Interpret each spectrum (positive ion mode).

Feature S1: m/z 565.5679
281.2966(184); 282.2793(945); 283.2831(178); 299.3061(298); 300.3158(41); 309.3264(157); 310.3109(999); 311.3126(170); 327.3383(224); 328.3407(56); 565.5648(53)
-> Tentatively N-[2-(hexadecanoylamino)ethyl]octadecanamide, CCCCCCCCCCCCCCCCCC(=O)NCCNC(=O)CCCCCCCCCCCCCCC or a related isomer (C36H72N2O2, [M+H]+). Class: Fatty Acyls. Confidence 0.59. It comes off at 785 s.
Fragment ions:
  565.5648 = C36H73N2O2+ (precursor)
  310.3109 = C20H40NO+
  309.3264 = C20H41N2+
  299.3061 = C18H39N2O+
  282.2793 = C18H36NO+
Candidates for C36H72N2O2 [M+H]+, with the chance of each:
  N-[2-(hexadecanoylamino)ethyl]octadecanamide, CCCCCCCCCCCCCCCCCC(=O)NCCNC(=O)CCCCCCCCCCCCCCC: 59%
  none of these: 41%

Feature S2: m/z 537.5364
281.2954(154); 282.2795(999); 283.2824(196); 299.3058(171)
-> Tentatively N-[2-(hexadecanoylamino)ethyl]hexadecanamide, CCCCCCCCCCCCCCCC(=O)NCCNC(=O)CCCCCCCCCCCCCCC or a related isomer (C34H68N2O2, [M+H]+). Class: Fatty Acyls. Confidence 0.68. It comes off at 718 s.
Fragment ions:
  299.3058 = C18H39N2O+
  282.2795 = C18H36NO+
  281.2954 = C18H37N2+
Candidates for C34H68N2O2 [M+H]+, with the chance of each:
  N-[2-(hexadecanoylamino)ethyl]hexadecanamide, CCCCCCCCCCCCCCCC(=O)NCCNC(=O)CCCCCCCCCCCCCCC: 68%
  none of these: 32%

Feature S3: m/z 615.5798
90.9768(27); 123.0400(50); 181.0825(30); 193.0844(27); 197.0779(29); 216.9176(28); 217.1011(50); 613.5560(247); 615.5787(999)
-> The ion is C38H76N2NaO2+. Another ion of the same compound would help confirm this. It comes off at 707 s.

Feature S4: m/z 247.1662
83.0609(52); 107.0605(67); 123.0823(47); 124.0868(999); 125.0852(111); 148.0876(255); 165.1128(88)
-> Tentative composition C12H19N6+. Confidence 0.74. It comes off at 788 s.
Fragment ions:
  165.1128 = C8H13N4+ loss of C4H6N2
  148.0876 = C8H10N3+ loss of C4H9N3
  124.0868 = C6H10N3+ loss of C6H9N3
  107.0605 = C6H7N2+ loss of C6H12N4
  83.0609 = C4H7N2+ loss of C8H12N4

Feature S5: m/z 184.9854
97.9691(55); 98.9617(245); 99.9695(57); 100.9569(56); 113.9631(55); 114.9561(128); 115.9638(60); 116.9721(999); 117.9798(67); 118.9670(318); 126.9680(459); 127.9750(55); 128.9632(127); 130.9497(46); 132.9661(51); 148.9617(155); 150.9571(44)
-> Reads as inorganic or metal-containing ion. Confidence 0.80. It comes off at 794 s.

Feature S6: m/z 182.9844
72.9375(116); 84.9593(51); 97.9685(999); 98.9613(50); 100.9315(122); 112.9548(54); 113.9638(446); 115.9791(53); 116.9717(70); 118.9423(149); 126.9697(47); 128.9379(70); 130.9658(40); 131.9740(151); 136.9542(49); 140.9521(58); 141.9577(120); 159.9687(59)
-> Reads as inorganic or metal-containing ion. Confidence 0.80. It comes off at 812 s.

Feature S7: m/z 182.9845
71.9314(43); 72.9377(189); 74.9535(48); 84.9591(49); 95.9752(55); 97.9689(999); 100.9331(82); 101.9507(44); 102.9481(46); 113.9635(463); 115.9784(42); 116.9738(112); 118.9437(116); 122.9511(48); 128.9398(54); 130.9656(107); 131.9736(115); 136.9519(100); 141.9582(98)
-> Reads as inorganic or metal-containing ion. Confidence 0.80. It comes off at 822 s.

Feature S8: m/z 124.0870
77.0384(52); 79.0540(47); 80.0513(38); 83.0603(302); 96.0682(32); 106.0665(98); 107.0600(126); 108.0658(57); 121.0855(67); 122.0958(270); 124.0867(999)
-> The ion is C6H10N3+. It comes off at 790 s.

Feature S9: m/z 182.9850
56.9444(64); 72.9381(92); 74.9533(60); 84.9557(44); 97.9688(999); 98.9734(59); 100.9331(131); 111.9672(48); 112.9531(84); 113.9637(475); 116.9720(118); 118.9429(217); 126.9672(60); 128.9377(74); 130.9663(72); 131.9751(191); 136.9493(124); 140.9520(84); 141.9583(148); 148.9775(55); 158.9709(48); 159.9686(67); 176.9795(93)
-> Reads as inorganic or metal-containing ion. Confidence 0.80. It comes off at 821 s.

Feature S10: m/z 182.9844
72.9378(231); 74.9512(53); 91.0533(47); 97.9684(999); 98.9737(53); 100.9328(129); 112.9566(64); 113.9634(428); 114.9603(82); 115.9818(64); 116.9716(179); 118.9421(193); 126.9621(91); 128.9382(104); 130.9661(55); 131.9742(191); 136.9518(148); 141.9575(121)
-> Reads as inorganic or metal-containing ion. Confidence 0.80. It comes off at 825 s.

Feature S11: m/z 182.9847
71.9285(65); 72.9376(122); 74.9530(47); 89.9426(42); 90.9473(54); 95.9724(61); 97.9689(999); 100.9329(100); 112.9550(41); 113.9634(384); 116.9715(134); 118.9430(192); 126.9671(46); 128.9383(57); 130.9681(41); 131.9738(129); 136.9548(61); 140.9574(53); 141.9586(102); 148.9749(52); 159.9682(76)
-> Reads as inorganic or metal-containing ion. Confidence 0.80. It comes off at 823 s.

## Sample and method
Source: Homo sapiens
MS platform: maXis
Preparation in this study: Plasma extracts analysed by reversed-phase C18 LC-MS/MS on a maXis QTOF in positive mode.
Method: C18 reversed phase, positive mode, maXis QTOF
Material: blood plasma
Title: ONR - Human-Plasma - QTOF
Tags: human, plasma
MassIVE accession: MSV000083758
